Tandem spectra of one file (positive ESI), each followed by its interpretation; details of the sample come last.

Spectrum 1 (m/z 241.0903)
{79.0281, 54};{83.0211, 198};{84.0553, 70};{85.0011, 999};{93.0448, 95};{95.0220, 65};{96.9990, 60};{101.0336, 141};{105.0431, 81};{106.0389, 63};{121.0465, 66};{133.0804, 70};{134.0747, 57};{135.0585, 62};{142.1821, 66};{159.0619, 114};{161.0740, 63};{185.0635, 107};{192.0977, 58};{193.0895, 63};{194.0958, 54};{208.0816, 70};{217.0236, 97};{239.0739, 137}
Low-mass fragments fit 84.0553 C3H6N3+. tR 1.6 min.

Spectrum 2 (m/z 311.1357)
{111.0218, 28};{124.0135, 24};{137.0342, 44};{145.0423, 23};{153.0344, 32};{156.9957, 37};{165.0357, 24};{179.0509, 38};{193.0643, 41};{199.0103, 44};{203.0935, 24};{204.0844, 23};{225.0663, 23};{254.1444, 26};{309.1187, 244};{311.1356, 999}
Ranked ion formulas (unconfirmed): C13H19N4O5+, score 0.14. tR 1.8 min.

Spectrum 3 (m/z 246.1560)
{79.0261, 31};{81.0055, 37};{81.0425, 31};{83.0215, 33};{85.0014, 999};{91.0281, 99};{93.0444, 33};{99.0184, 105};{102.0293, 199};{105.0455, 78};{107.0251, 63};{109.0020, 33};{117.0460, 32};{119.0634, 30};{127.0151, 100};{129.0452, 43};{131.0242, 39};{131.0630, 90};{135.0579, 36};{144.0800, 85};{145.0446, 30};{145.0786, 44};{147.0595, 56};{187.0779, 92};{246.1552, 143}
Low-mass fragments fit 99.0184 C3H3N2O2+. tR 1.9 min.

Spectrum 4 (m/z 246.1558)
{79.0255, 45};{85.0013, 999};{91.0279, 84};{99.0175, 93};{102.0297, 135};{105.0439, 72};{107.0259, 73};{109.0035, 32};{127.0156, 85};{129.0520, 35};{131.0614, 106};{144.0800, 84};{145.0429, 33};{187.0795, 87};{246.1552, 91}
No confident match or formula. tR 1.9 min.

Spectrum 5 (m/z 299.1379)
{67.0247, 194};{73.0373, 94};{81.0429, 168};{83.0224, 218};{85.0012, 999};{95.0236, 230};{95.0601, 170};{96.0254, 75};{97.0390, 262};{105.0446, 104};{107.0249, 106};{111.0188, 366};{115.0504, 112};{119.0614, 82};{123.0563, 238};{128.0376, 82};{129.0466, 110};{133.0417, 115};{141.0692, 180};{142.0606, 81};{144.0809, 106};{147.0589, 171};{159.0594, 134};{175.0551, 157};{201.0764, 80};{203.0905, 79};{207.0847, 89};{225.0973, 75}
Low-mass fragments fit 144.0809 C10H10N+, 141.0692 C11H9+, 115.0504 C4H7N2O2+, 111.0188 C4H3N2O2+, 105.0446 C6H5N2+, 97.0390 C4H5N2O+, 95.0601 C5H7N2+, 95.0236 C4H3N2O+. tR 2.0 min.

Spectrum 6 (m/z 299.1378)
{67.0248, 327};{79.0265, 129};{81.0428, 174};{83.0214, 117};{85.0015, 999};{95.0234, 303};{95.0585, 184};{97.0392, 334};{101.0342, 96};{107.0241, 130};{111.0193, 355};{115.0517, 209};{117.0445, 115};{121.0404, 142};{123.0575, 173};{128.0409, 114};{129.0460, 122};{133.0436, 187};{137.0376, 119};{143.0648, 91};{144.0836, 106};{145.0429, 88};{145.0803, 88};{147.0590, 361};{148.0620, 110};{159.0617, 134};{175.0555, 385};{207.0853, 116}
Low-mass fragments fit 117.0445 C7H5N2+, 101.0342 C3H5N2O2+, 97.0392 C4H5N2O+, 95.0234 C4H3N2O+. tR 2.1 min.

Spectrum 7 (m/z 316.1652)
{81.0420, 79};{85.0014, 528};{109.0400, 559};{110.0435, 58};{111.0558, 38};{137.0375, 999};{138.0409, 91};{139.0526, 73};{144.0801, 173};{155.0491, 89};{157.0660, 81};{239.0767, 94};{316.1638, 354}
Low-mass fragments fit 144.0801 C10H10N+, 109.0400 C5H5N2O+. tR 2.1 min.

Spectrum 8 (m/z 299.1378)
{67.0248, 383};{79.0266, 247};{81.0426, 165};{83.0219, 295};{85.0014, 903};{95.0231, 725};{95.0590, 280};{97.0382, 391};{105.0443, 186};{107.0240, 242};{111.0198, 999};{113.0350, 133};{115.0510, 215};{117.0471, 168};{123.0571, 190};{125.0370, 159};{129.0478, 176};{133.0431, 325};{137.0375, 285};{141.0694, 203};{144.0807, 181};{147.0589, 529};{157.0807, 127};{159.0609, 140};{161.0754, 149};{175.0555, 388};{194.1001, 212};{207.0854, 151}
Low-mass fragments fit 144.0807 C10H10N+, 141.0694 C11H9+, 105.0443 C6H5N2+. tR 2.1 min.

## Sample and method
Organism or sample type: Cantharellus californicus
MS platform: impact HD
Study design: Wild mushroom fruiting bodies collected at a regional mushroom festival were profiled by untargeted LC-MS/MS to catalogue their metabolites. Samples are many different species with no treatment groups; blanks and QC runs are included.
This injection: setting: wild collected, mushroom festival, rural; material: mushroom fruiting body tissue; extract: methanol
Dataset: Mount Pisgah Mushrooms 2019 Samples
MassIVE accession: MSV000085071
